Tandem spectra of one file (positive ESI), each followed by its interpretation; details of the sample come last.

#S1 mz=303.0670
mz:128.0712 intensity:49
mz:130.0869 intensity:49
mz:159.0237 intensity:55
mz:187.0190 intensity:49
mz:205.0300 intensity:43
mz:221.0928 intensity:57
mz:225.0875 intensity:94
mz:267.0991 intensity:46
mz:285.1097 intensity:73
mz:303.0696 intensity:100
Low-mass fragments fit 130.0869 C6H12NO2+, 128.0712 C6H10NO2+. It comes off at 3.5 min.

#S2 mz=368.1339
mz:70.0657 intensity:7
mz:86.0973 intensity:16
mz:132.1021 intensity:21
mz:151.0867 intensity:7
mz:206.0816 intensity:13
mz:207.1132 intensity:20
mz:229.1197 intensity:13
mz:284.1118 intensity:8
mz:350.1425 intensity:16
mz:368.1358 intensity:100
Mass differences fit C6H10O5 to 206.0816. Low-mass fragments fit 86.0973 C5H12N+, 70.0657 C4H8N+. Often a marker: 86.0973 (leucine or isoleucine immonium), 70.0657 (proline immonium); isomers are possible. It comes off at 3.7 min.

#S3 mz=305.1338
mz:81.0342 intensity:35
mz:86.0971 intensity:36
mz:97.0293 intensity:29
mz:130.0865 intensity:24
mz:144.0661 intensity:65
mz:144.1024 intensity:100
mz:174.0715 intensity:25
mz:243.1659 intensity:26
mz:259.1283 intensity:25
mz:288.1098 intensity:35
Ion formula probably C12H21N2O7+. A better scan would help confirm this. It comes off at 4.0 min.
Annotated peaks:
81.0342: C5H5O+
86.0971: C5H12N+
97.0293: C5H5O2+
130.0865: C6H12NO2+ (loss of C6H9NO5)
144.0661: C6H10NO3+ (loss of C6H11NO4)
144.1024: C7H14NO2+ (loss of C5H7NO5)
288.1098: C12H18NO7+ (loss of NH3)

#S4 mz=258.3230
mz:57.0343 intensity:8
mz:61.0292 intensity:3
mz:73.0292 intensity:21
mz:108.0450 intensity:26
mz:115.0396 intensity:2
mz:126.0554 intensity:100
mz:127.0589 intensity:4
Low-mass fragments fit 57.0343 C3H5O+. It comes off at 3.4 min.

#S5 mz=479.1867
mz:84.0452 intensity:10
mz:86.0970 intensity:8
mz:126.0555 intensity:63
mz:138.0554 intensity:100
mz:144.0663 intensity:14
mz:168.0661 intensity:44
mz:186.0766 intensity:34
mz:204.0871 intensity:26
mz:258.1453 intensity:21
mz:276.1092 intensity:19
Likely (NAG)(NAM)-None, CC(=O)NC1C(OC2C(CO)OC(O)C(NC(C)=O)C2OC(C)C(=O)O)OC(CO)C(O)C1O or a close isomer (C19H32N2O13, [M+H-H2O]+). It comes off at 3.9 min.
Annotated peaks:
84.0452: C4H6NO+
86.0970: C5H12N+
126.0555: C6H8NO2+
138.0554: C7H8NO2+
144.0663: C6H10NO3+
168.0661: C8H10NO3+
186.0766: C8H12NO4+
204.0871: C8H14NO5+
276.1092: C11H18NO7+
Structure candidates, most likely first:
24% (NAG)(NAM)-None, CC(=O)NC1C(OC2C(CO)OC(O)C(NC(C)=O)C2OC(C)C(=O)O)OC(CO)C(O)C1O as [M+H-H2O]+
7% (NAG)(anNAM)-None, CC(=O)NC1C(OC2C3COC(O3)C(NC(C)=O)C2OC(C)C(=O)O)OC(CO)C(O)C1O as [M+H]+
7% beta-MurNAc-(1->4)-GlcpNAc, CC(=O)NC1C(O)OC(CO)C(OC2OC(CO)C(O)C(OC(C)C(=O)O)C2NC(C)=O)C1O as [M+H-H2O]+
3% CC(=O)NC1C(OC(=O)C(C)OC2C(O)C(CO)OC(O)C2NC(C)=O)OC(CO)C(O)C1O as [M+H-H2O]+
59% something else

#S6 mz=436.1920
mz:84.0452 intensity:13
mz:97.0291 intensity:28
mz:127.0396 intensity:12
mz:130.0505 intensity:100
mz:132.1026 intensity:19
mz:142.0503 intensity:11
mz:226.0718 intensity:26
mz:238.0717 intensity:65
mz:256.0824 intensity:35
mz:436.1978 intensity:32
Ion formula probably C17H30N3O10+. It comes off at 4.0 min.
Annotated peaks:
84.0452: C4H6NO+
97.0291: C5H5O2+
127.0396: C6H7O3+
130.0505: C5H8NO3+
132.1026: C6H14NO2+
142.0503: C6H8NO3+
226.0718: C10H12NO5+
238.0717: C11H12NO5+ (loss of C6H18N2O5)
256.0824: C11H14NO6+ (loss of C6H16N2O4)
436.1978: precursor

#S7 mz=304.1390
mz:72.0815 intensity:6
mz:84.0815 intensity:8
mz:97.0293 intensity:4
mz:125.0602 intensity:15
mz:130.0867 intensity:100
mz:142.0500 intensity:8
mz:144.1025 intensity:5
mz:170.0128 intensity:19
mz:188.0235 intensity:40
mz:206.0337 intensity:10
Ion formula probably C13H22NO7+. It comes off at 3.6 min.
Annotated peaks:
72.0815: C4H10N+
84.0815: C5H10N+
97.0293: C5H5O2+
125.0602: C7H9O2+ (loss of C6H13NO5)
130.0867: C6H12NO2+ (loss of C7H10O5)
142.0500: C6H8NO3+ (loss of C7H14O4)
144.1025: C7H14NO2+ (loss of C6H8O5)

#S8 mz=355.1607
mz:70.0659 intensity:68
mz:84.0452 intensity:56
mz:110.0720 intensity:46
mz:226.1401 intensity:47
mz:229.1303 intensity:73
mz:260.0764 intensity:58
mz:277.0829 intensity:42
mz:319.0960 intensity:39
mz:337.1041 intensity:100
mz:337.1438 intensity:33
Low-mass fragments fit 110.0720 C5H8N3+, 84.0452 C4H6NO+, 70.0659 C4H8N+. Often a marker: 110.0720 (histidine immonium), 84.0452 (glutamate or glutamine fragment), 70.0659 (proline immonium); isomers are possible. It comes off at 4.1 min.

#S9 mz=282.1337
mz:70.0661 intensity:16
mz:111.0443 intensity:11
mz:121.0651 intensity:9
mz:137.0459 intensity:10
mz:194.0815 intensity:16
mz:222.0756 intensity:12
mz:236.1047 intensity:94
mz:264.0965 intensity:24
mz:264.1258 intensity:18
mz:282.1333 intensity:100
Ion formula probably C14H20NO5+. It comes off at 3.7 min.
Annotated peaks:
70.0661: C4H8N+
111.0443: C6H7O2+ (loss of C8H13NO3)
121.0651: C8H9O+ (loss of C6H11NO4)
137.0459: C4H9O5+ (loss of C10H11N)
194.0815: C10H12NO3+ (loss of C4H8O2)
236.1047: C13H16O4+•
282.1333: precursor

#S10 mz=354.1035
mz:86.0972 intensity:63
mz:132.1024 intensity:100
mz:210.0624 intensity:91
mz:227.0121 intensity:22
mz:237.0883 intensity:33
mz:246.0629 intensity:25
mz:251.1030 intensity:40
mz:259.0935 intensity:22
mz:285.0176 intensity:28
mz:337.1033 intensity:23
Low-mass fragments fit 132.1024 C6H14NO2+, 86.0972 C5H12N+. Often a marker: 86.0972 (leucine or isoleucine immonium); isomers are possible. It comes off at 3.8 min.

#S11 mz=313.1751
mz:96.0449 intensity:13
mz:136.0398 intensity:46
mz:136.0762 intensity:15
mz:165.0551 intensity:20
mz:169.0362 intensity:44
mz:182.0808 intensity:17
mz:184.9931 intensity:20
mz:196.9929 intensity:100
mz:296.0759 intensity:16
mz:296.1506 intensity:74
Mass differences fit NH3 to 296.1506. Low-mass fragments fit 136.0762 C8H10NO+, 96.0449 C5H6NO+. It comes off at 3.6 min.

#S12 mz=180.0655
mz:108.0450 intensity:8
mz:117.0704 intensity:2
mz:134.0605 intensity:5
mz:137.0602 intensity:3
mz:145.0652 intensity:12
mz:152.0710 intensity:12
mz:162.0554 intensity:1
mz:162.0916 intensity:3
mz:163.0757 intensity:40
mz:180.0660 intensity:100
Ion formula probably C9H10NO3+. It comes off at 3.4 min.

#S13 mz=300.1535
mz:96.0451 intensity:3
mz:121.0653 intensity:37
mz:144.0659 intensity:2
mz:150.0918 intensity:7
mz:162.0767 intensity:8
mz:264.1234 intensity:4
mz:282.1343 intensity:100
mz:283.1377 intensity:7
Not annotated. It comes off at 4.0 min.

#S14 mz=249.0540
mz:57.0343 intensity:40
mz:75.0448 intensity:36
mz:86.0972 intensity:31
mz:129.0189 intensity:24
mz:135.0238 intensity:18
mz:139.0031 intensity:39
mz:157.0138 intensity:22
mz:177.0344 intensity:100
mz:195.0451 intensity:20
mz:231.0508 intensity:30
Low-mass fragments fit 129.0189 C5H5O4+, 86.0972 C5H12N+, 75.0448 C3H7O2+, 57.0343 C3H5O+. Often a marker: 86.0972 (leucine or isoleucine immonium); isomers are possible. It comes off at 3.6 min.

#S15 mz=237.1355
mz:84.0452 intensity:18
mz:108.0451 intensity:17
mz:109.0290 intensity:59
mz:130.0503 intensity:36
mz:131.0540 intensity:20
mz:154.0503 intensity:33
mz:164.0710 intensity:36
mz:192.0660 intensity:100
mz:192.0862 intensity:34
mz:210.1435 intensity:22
Ion formula probably C11H17N4O2+. A better scan would help confirm this. It comes off at 3.8 min.

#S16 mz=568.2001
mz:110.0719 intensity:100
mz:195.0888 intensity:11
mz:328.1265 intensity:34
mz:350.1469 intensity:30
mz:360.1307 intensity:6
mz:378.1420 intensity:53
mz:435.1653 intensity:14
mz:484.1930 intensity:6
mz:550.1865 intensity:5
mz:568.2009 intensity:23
Tentative formulas, best first: C21H34N3O15+ (score 0.11, explains 89%). Low-mass fragments fit 110.0719 C5H8N3+. Often a marker: 110.0719 (histidine immonium); isomers are possible. It comes off at 3.8 min.

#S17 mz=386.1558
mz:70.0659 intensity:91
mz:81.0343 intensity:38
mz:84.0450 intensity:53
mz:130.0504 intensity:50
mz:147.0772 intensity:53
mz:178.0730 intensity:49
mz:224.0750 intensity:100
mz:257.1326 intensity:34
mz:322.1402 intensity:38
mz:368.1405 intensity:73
Mass differences fit CH2O2 + H2O to 322.1402. Low-mass fragments fit 147.0772 C5H11N2O3+, 130.0504 C5H8NO3+, 84.0450 C4H6NO+, 81.0343 C5H5O+, 70.0659 C4H8N+. Often a marker: 84.0450 (glutamate or glutamine fragment), 70.0659 (proline immonium); isomers are possible. It comes off at 3.7 min.

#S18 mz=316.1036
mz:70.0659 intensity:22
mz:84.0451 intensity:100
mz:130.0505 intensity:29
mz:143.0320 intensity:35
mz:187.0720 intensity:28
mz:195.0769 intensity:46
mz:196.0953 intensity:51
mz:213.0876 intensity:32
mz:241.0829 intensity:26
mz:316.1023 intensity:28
Low-mass fragments fit 130.0505 C5H8NO3+, 84.0451 C4H6NO+, 70.0659 C4H8N+. Often a marker: 84.0451 (glutamate or glutamine fragment), 70.0659 (proline immonium); isomers are possible. It comes off at 4.0 min.

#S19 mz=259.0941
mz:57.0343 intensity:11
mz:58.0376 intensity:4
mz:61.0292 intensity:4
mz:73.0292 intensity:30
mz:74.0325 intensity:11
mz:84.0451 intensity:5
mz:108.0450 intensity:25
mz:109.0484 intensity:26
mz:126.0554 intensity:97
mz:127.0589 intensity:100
Low-mass fragments fit 126.0554 C6H8NO2+, 108.0450 C6H6NO+, 84.0451 C4H6NO+, 73.0292 C3H5O2+, 57.0343 C3H5O+. It comes off at 3.4 min.

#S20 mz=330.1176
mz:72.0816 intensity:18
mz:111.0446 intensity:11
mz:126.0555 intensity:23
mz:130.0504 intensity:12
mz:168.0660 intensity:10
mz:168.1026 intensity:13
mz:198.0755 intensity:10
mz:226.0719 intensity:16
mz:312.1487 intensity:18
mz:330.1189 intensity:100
Mass differences fit C5H8O4 to 198.0755, C6H10O5 to 168.0660. Low-mass fragments fit 130.0504 C5H8NO3+, 126.0555 C6H8NO2+, 111.0446 C6H7O2+, 72.0816 C4H10N+. It comes off at 3.6 min.

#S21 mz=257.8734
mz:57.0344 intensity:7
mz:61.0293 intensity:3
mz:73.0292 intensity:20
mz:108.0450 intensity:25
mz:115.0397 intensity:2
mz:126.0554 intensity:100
Low-mass fragments fit 57.0344 C3H5O+. It comes off at 3.4 min.

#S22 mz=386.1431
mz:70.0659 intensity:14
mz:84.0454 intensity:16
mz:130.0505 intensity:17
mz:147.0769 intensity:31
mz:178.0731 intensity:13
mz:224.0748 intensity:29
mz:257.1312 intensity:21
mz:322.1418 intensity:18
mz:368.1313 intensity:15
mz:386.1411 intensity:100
Low-mass fragments fit 147.0769 C5H11N2O3+, 130.0505 C5H8NO3+, 84.0454 C4H6NO+, 70.0659 C4H8N+. Often a marker: 84.0454 (glutamate or glutamine fragment), 70.0659 (proline immonium); isomers are possible. It comes off at 3.6 min.

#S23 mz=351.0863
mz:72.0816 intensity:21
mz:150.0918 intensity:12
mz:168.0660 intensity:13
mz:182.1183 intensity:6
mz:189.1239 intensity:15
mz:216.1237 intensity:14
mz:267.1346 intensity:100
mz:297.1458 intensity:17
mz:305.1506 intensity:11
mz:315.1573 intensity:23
Low-mass fragments fit 168.0660 C8H10NO3+, 150.0918 C9H12NO+, 72.0816 C4H10N+. It comes off at 3.4 min.

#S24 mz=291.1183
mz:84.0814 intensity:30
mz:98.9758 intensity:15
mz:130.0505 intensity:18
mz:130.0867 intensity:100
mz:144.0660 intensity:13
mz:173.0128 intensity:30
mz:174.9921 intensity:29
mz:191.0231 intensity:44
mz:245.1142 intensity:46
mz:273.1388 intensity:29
C11H19N2O7+; most likely C11H18N2O7 as [M+H]+. No structure assigned. It comes off at 3.7 min.
Annotated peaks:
84.0814: C5H10N+
130.0505: C5H8NO3+ (loss of C6H11NO4)
130.0867: C6H12NO2+ (loss of C5H7NO5)
144.0660: C6H10NO3+ (loss of C5H9NO4)
191.0231: C9H5NO4+•
245.1142: C10H17N2O5+ (loss of CH2O2)

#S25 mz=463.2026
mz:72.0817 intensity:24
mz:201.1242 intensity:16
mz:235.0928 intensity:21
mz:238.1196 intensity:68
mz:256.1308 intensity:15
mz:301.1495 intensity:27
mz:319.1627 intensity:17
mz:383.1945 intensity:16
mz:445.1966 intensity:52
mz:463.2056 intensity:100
Tentative formulas, best first: C18H31N4O10+ (score 0.10, explains 83%). Low-mass fragments fit 72.0817 C4H10N+. It comes off at 3.8 min.

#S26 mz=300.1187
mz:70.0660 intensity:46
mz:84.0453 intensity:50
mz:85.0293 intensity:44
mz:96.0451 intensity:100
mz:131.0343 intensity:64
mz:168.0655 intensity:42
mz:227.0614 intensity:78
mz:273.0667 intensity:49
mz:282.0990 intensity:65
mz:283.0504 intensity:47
Low-mass fragments fit 96.0451 C5H6NO+, 85.0293 C4H5O2+, 84.0453 C4H6NO+, 70.0660 C4H8N+. Often a marker: 84.0453 (glutamate or glutamine fragment), 70.0660 (proline immonium); isomers are possible. It comes off at 3.8 min.

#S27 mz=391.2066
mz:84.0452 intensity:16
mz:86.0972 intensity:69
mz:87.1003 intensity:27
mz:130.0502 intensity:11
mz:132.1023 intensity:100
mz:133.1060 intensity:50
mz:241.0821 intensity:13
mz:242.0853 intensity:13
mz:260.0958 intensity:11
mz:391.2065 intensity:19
Low-mass fragments fit 132.1023 C6H14NO2+, 130.0502 C5H8NO3+, 86.0972 C5H12N+, 84.0452 C4H6NO+. Often a marker: 86.0972 (leucine or isoleucine immonium), 84.0452 (glutamate or glutamine fragment); isomers are possible. It comes off at 3.9 min.

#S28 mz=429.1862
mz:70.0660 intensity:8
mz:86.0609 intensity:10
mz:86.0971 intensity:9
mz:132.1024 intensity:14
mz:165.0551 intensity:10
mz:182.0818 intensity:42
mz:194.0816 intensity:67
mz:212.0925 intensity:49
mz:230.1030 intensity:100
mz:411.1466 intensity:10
Tentative formulas, best first: C19H29N2O9+ (score 0.44, explains 84%). Low-mass fragments fit 132.1024 C6H14NO2+, 86.0971 C5H12N+, 86.0609 C4H8NO+, 70.0660 C4H8N+. It comes off at 3.6 min.

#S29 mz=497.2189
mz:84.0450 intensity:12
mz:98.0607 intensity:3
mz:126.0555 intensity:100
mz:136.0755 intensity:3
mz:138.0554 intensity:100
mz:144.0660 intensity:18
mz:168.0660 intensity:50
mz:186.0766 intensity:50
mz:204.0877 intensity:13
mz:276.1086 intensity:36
Low-mass fragments fit 168.0660 C8H10NO3+, 144.0660 C6H10NO3+, 138.0554 C7H8NO2+, 126.0555 C6H8NO2+, 84.0450 C4H6NO+. It comes off at 3.7 min.

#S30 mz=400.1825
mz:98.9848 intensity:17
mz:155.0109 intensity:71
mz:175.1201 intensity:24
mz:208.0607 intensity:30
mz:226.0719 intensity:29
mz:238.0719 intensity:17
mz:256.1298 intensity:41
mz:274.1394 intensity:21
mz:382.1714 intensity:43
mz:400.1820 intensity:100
Unknown. It comes off at 3.3 min.

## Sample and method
Source given for the study: cereal vinegar sediment (food)
Acquired on: Q Exactive HF-X
Preparation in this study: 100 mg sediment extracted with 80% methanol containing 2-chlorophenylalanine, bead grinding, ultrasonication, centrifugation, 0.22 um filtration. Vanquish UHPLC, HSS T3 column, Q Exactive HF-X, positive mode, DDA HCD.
Extract: 80% methanol
Method: positive mode, HSS T3, Q Exactive HF-X
Material: cereal vinegar sediment
Title: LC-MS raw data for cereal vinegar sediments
